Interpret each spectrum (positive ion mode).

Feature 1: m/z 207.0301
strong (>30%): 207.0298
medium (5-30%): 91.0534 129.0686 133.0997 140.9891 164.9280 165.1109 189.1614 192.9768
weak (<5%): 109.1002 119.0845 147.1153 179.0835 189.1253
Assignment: By mass alone: 91.0534 C7H7+. No confident formula. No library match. RT = 495 s

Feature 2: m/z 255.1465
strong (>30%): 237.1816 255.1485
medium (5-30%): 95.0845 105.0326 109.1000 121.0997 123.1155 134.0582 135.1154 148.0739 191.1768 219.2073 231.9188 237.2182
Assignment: By mass alone: 135.1154 C10H15+, 134.0582 C8H8NO+, 123.1155 C9H15+, 121.0997 C9H13+, 109.1000 C8H13+, 95.0845 C7H11+. No confident formula. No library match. RT = 437 s

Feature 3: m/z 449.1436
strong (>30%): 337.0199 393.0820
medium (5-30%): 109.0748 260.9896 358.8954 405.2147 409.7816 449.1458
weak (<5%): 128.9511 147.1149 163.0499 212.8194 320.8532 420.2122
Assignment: Precursor loses C4H8 to 393.0820. By mass alone: 109.0748 C6H9N2+. No confident formula. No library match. RT = 451 s

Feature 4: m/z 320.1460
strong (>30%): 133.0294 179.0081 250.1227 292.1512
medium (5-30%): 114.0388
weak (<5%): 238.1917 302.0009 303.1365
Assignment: The ion is C17H22NO5+. This scan alone may not settle the call. RT = 280 s

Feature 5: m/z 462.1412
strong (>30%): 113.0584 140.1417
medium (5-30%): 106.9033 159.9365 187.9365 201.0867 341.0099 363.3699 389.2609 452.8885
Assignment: By mass alone: 140.1417 C9H18N+, 113.0584 C6H9O2+. No confident formula. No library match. RT = 446 s

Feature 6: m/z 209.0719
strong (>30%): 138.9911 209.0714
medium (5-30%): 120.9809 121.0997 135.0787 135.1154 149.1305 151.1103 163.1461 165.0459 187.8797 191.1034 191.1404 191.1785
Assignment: By mass alone: 135.0787 C9H11O+, 121.0997 C9H13+. No confident formula. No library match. RT = 275 s

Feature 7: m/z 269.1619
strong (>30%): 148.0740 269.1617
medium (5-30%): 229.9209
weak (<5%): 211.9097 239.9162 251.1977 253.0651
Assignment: Ranked ion formulas (unconfirmed): C17H21N2O+, score 0.48. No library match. RT = 524 s

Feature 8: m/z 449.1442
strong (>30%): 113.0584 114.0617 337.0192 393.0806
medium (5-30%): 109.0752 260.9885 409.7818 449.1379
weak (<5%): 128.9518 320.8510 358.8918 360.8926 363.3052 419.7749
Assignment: Precursor loses C4H8 to 393.0806. By mass alone: 113.0584 C6H9O2+, 109.0752 C6H9N2+. No confident formula. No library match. RT = 519 s

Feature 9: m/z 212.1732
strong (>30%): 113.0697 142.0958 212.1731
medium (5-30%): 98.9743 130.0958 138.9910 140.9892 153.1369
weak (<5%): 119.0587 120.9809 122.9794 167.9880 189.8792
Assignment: By mass alone: 153.1369 C9H17N2+, 142.0958 C6H12N3O+, 130.0958 C5H12N3O+, 113.0697 C5H9N2O+. No confident formula. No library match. RT = 231 s

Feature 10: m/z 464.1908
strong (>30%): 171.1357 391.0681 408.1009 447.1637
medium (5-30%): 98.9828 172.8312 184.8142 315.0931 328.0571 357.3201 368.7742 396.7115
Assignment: Precursor loses NH3 to 447.1637. By mass alone: 171.1357 C10H19O2+. No confident formula. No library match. RT = 531 s

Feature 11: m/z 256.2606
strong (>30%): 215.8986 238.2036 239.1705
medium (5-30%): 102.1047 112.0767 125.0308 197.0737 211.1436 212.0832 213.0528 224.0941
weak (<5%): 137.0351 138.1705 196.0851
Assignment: Tentative composition C16H34NO+. This scan alone may not settle the call. Some main peaks are unassigned, so the spectrum may be mixed. RT = 89 s

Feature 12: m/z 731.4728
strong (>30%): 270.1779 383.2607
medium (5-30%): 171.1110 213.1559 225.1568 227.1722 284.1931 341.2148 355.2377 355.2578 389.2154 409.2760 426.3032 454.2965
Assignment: By mass alone: 171.1110 C8H15N2O2+. No confident formula. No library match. RT = 366 s

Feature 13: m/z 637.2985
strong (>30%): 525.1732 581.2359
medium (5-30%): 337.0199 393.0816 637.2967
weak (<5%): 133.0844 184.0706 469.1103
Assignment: Tentatively CC(C)(C)c1ccc(OP2(=O)OCC3(CO2)COP(=O)(Oc2ccc(C(C)(C)C)cc2C(C)(C)C)OC3)c(C(C)(C)C)c1 (C33H50O8P2, [M+H]+). This scan alone may not settle the call. RT = 179 s.
Annotated peaks: m/z 337.0199 C11H15O8P2+ | m/z 393.0816 C15H23O8P2+ | m/z 525.1732 C25H35O8P2+ | m/z 581.2359 C29H43O8P2+ (C4H8 lost) | m/z 637.2967 C33H51O8P2+ precursor
Structure candidates for C33H50O8P2 [M+H]+, most likely first: CC(C)(C)c1ccc(OP2(=O)OCC3(CO2)COP(=O)(Oc2ccc(C(C)(C)C)cc2C(C)(C)C)OC3)c(C(C)(C)C)c1, p=0.59 | not listed, p=0.41

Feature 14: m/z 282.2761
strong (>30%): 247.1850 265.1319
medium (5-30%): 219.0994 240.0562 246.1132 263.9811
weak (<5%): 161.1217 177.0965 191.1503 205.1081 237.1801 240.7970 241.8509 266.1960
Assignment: The ion is C18H36NO+. This scan alone may not settle the call. Some main peaks are unassigned, so the spectrum may be mixed. RT = 50 s

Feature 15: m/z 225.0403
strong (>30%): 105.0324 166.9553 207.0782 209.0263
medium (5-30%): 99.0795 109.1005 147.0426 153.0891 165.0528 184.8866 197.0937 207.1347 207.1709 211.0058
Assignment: By mass alone: 99.0795 C6H11O+. No confident formula. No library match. RT = 442 s

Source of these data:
Organism or sample type: Homo sapiens
Instrument: LTQ Orbitrap Velos
Extract: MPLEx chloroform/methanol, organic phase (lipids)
Treatment: pandemic H1N1 influenza virus (Cal04)
Method: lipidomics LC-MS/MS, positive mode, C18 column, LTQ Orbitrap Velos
Material: cultured lung cells, lipid extract
Time: 24 h
Strain: Calu-3
Study: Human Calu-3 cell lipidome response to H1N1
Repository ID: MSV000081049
